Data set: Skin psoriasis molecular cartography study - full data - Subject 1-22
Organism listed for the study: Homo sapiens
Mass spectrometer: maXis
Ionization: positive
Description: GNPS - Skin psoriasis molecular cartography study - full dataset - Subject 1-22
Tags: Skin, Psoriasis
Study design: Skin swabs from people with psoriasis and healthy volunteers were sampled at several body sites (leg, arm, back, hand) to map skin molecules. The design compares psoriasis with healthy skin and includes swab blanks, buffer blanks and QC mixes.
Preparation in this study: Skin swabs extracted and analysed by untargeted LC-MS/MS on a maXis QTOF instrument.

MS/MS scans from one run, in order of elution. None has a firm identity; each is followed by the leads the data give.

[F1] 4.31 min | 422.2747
[387.236] 1.00 <C20H35O7+ (loss of H2O + NH3)>; [245.138] 0.77 <C12H21O5+ (loss of C8H19NO3)>; [217.143] 0.58 <C11H21O4+>; [125.095] 0.30; [227.126] 0.19 <C12H19O4+ (loss of C8H21NO4)>; [388.238] 0.18; [369.229] 0.17 <C20H33O6+ (loss of 2 H2O + NH3)>; [189.113] 0.15 <C9H17O4+>; [405.247] 0.12 <C20H37O8+ (loss of NH3)>; [218.149] 0.12; [402.218] 0.11; [171.100] 0.10 <C9H15O3+>; [246.141] 0.09; [228.133] 0.08; [97.102] 0.08; [420.242] 0.06; [109.102] 0.05; [213.112] 0.05 <C11H17O4+>; [190.113] 0.04; [387.191] 0.04; [407.309] 0.04; [197.120] 0.04; [155.108] 0.04; [389.244] 0.04; [387.333] 0.04; [363.230] 0.03; [163.076] 0.03; [93.071] 0.03.
Which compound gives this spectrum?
Ion formula probably C20H40NO8+.

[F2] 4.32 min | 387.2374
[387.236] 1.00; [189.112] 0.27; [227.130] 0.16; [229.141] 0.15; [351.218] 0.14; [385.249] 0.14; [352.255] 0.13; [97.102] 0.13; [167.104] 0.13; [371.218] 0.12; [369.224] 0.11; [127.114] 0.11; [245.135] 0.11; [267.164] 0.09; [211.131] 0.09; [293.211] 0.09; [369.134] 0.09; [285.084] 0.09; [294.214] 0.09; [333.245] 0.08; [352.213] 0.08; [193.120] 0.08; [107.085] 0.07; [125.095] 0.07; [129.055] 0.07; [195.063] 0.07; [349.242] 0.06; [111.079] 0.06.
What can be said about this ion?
Ion formula probably C20H35O7+.

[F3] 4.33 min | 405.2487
[387.237] 1.00 <C20H35O7+ (loss of H2O)>; [245.139] 0.39 <C12H21O5+ (loss of C8H16O3)>; [217.143] 0.30 <C11H21O4+ (loss of C9H16O4)>; [189.113] 0.23 <C9H17O4+>; [369.228] 0.22 <C20H33O6+ (loss of 2 H2O)>; [388.243] 0.22; [227.128] 0.18 <C12H19O4+ (loss of C8H18O4)>; [125.096] 0.14 <C8H13O+>; [246.142] 0.08; [171.101] 0.08 <C9H15O3+>; [143.106] 0.06 <C8H15O2+>; [97.101] 0.05 <C7H13+>; [370.229] 0.05; [190.114] 0.03; [389.243] 0.03; [385.254] 0.03; [107.085] 0.02; [313.203] 0.02; [293.212] 0.02.
What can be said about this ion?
Ion formula probably C20H37O8+.

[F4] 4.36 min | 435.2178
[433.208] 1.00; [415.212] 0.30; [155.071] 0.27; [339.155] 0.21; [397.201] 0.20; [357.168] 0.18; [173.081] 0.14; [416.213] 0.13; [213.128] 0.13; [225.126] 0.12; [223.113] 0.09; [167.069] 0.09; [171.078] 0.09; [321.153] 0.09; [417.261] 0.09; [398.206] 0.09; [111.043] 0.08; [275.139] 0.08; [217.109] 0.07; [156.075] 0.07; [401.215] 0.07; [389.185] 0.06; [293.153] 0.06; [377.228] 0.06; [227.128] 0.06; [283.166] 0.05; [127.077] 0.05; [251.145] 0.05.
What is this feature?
The ion is C24H32FO6+.

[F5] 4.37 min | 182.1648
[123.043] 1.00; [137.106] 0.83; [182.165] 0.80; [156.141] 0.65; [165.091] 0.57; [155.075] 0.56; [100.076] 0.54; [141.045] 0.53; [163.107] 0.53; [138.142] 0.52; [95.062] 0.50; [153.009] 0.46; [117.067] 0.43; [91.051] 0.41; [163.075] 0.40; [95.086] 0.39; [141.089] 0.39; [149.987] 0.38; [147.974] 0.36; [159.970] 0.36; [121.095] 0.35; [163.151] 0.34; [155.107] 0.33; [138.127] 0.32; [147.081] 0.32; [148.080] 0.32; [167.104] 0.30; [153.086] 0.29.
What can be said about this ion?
The ion is C10H20N3+. This scan alone may not settle the call. Some main peaks are unassigned, so the spectrum may be mixed.

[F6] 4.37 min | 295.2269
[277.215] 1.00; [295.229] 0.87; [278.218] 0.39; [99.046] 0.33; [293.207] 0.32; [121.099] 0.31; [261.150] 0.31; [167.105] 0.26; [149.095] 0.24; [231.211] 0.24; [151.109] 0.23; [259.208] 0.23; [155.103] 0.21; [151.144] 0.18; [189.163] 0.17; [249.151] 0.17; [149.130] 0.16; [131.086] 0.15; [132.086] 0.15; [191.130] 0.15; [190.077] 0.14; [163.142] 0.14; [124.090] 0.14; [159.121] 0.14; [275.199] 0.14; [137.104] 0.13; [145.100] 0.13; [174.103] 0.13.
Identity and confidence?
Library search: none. No confident formula. Mass differences fit H2O to 277.215, CH2O2 + H2O to 231.211.

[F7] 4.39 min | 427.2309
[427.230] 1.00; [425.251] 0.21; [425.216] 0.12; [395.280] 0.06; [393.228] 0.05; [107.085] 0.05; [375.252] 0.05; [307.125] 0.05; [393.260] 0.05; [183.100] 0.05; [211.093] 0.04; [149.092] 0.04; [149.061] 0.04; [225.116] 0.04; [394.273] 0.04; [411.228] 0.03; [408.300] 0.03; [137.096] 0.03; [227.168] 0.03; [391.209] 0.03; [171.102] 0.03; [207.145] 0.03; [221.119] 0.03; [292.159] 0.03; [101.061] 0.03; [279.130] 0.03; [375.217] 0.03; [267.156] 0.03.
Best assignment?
The ion is C20H36NaO8+. This ion alone may not settle the call.

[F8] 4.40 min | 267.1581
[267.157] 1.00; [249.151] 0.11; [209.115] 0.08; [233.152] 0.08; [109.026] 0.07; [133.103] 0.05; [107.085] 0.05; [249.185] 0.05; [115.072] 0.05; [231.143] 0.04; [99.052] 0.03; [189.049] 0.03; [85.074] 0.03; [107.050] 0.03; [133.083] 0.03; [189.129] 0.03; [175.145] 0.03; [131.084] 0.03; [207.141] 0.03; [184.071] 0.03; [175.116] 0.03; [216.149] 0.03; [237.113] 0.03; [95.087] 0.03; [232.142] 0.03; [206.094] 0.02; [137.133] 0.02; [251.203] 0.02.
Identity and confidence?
Ion C15H23O4+, likely [M+H]+ of C15H22O4; structure open.

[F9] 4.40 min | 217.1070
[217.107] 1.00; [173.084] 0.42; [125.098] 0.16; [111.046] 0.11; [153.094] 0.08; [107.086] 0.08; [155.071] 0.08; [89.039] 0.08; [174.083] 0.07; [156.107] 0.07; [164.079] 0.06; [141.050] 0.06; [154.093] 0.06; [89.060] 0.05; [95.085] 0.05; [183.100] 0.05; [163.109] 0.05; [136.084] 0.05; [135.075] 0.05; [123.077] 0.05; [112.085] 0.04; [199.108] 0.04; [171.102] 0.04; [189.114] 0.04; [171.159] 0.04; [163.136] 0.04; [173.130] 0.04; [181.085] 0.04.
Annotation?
The ion is C10H17O5+. This scan alone may not settle the call.

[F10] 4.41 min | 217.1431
[217.144] 1.00 <C11H21O4+ precursor>; [125.095] 0.18; [189.112] 0.11 <C9H17O4+ (loss of C2H4)>; [97.101] 0.10 <C7H13+ (loss of C4H8O4)>; [171.139] 0.07 <C10H19O2+ (loss of CH2O2)>; [153.090] 0.06 <C9H13O2+ (loss of C2H8O2)>; [199.135] 0.05; [107.085] 0.04 <C8H11+ (loss of C3H10O4)>; [173.082] 0.03 <C8H13O4+ (loss of C3H8)>; [135.080] 0.02 <C9H11O+ (loss of C2H10O3)>; [155.071] 0.02 <C8H11O3+ (loss of C3H10O)>; [201.148] 0.02; [111.047] 0.01; [93.072] 0.01; [199.113] 0.01; [141.092] 0.01 <C8H13O2+ (loss of C3H8O2)>; [154.094] 0.01; [190.123] 0.01; [198.227] 0.01; [101.099] 0.01; [159.112] 0.01; [174.086] 0.01; [123.079] 0.01 <C8H11O+ (loss of C3H10O3)>; [208.105] 0.01; [171.199] 0.01; [172.814] 0.01; [121.102] 0.01 <C9H13+ (loss of C2H8O4)>; [83.087] 0.01 <C6H11+ (loss of C5H10O4)>.
What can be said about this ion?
The ion is C11H21O4+. Confidence 0.98.

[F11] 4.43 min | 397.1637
[397.164] 1.00 <C23H25O6+ precursor>; [245.117] 0.86 <C15H17O3+ (loss of C8H8O3)>; [175.039] 0.44 <C10H7O3+>; [327.089] 0.34 <C18H15O6+ (loss of C5H10)>; [177.056] 0.18; [395.235] 0.18; [395.199] 0.17; [379.244] 0.12; [246.117] 0.11; [87.081] 0.11 <C5H11O+>; [127.108] 0.10; [123.046] 0.10; [359.260] 0.10; [379.203] 0.09; [165.056] 0.09 <C9H9O3+>; [97.063] 0.09; [181.079] 0.09; [125.097] 0.08 <C8H13O+>; [95.085] 0.08 <C7H11+>; [351.218] 0.08; [381.221] 0.08; [221.047] 0.08; [377.271] 0.08; [345.207] 0.08; [241.161] 0.07; [269.099] 0.07; [163.036] 0.07; [183.104] 0.07.
What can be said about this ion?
Ion formula probably C23H25O6+. Confidence 0.60.

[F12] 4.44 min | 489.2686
[227.128] 1.00 <C12H19O4+>; [471.256] 0.98 <C24H39O9+ (loss of H2O)>; [265.144] 0.46 <C15H21O4+>; [283.153] 0.45 <C15H23O5+>; [453.249] 0.41 <C24H37O8+ (loss of 2 H2O)>; [245.139] 0.36 <C12H21O5+>; [301.165] 0.24 <C15H25O6+ (loss of C9H16O4)>; [454.254] 0.24 <C24H38O8+•>; [228.126] 0.21; [487.241] 0.19; [163.111] 0.18 <C11H15O+>; [335.183] 0.18; [435.238] 0.18 <C24H35O7+ (loss of 3 H2O)>; [125.095] 0.18 <C8H13O+>; [487.270] 0.16; [472.264] 0.16 <C24H40O9+•>; [181.118] 0.13; [487.320] 0.13; [473.282] 0.12; [284.161] 0.12 <C15H24O5+•>; [135.114] 0.12; [266.151] 0.11 <C15H22O4+•>; [436.238] 0.10; [299.151] 0.10 <C15H23O6+ (loss of C9H18O4)>; [189.112] 0.10 <C9H17O4+>; [455.227] 0.10 <C23H35O9+ (loss of CH6O)>; [141.092] 0.09; [109.102] 0.09 <C8H13+>.
Which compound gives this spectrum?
Ion formula probably C24H41O10+. Confidence 0.79.

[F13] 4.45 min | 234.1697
[217.107] 1.00; [217.143] 0.96 <C11H21O4+ (loss of NH3)>; [173.079] 0.24; [125.097] 0.19 <C8H13O+ (loss of C3H11NO3)>; [218.151] 0.15; [101.057] 0.09; [217.176] 0.08; [111.046] 0.08; [131.069] 0.08; [181.040] 0.07; [155.070] 0.07; [129.057] 0.06; [180.104] 0.06; [97.106] 0.06; [134.041] 0.05; [149.132] 0.05; [89.022] 0.05; [135.080] 0.05 <C9H11O+ (loss of C2H13NO3)>; [227.062] 0.05; [136.112] 0.05 <C9H14N+ (loss of C2H10O4)>; [225.068] 0.05; [153.087] 0.05; [190.099] 0.05; [199.096] 0.05; [215.163] 0.05; [218.108] 0.04; [217.232] 0.04; [189.095] 0.04.
Identity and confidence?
Ion formula probably C11H24NO4+. Confidence 0.60.

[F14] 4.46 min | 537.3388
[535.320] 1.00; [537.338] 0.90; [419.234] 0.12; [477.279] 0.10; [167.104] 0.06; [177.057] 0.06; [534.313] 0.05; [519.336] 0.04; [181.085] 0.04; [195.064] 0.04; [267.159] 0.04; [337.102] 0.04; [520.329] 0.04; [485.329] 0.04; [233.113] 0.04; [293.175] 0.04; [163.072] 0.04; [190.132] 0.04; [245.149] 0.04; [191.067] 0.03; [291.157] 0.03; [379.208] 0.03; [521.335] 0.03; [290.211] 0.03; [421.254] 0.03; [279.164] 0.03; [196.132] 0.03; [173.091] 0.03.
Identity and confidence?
Ion formula probably C28H50NaO8+.

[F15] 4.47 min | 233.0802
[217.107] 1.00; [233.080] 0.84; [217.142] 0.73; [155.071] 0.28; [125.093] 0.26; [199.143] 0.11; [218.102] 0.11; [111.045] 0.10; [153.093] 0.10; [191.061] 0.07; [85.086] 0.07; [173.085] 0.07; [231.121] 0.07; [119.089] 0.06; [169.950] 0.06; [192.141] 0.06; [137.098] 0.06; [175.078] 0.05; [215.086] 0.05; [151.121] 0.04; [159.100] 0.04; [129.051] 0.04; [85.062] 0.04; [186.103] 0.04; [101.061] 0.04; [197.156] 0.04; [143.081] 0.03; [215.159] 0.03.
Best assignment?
Ion formula probably C13H13O4+. The call may need more than this one scan. Some main peaks are unassigned, so the spectrum may be mixed.

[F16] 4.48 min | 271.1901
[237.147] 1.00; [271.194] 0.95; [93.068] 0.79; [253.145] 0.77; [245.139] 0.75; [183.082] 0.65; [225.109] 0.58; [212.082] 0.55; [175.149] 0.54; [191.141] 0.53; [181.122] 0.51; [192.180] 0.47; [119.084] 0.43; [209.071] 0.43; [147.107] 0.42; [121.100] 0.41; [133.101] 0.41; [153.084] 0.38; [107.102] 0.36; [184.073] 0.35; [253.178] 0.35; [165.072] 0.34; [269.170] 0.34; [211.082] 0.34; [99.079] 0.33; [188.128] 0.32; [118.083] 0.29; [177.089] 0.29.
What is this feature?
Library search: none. No confident formula. Mass differences fit H2O to 253.178.

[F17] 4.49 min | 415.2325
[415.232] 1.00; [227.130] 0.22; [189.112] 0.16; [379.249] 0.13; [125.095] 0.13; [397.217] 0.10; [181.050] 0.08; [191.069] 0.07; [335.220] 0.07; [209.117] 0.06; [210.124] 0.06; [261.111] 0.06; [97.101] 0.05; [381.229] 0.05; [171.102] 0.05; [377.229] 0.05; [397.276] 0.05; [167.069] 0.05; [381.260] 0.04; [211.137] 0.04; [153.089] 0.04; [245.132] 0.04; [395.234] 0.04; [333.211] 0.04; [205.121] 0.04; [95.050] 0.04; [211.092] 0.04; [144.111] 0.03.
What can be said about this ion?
Ion formula probably C21H35O8+. May be an in-source fragment.

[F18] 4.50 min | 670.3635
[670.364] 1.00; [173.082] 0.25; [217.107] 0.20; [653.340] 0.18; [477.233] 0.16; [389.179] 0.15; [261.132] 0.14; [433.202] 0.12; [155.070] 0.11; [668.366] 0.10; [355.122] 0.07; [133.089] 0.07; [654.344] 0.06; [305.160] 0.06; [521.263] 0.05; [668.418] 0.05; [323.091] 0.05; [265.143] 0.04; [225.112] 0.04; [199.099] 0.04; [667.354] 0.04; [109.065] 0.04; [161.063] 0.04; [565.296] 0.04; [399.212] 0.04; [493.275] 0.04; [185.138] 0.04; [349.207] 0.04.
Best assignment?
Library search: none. Formula candidates: C30H56NO15+ (82% of fragment height). Mass differences fit NH3 to 653.340.

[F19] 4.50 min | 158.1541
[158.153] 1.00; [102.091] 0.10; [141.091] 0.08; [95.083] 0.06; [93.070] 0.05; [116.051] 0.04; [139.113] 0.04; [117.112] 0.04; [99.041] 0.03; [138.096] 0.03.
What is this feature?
Ion C9H20NO+, likely [M+H]+ of C9H19NO; structure open.
